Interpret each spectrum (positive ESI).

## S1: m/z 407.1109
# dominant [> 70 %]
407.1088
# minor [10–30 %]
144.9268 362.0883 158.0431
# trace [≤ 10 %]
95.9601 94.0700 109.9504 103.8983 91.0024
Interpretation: Ion formula C14H20N6NaO5S+; adduct and structure open. This scan alone may not settle the call. tR 6.5 min.

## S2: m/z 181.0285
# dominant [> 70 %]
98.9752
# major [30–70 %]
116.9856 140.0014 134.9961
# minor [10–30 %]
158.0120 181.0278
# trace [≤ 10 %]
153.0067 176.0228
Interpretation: Reads as calcium adduct ion (CaC6H9N2O2+). tR 6.5 min.

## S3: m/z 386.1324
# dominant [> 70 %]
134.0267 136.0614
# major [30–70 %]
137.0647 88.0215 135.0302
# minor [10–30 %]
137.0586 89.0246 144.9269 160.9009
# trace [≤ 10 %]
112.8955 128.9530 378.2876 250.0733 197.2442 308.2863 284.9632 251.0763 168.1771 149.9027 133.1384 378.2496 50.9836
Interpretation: Likely S-adenosylhomocysteine, Nc1ncnc2c1ncn2C1OC(CSCCC(N)C(=O)O)C(O)C1O (C14H20N6O5S, [M+H]+). Likely class: 5'-deoxyribonucleosides. What was isolated is the M+1 isotope of that ion. tR 6.5 min.

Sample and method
MS platform: Thermo Fusion
Sample metadata: run type: standard; material: metabolite standards; method: positive ion mode
Study: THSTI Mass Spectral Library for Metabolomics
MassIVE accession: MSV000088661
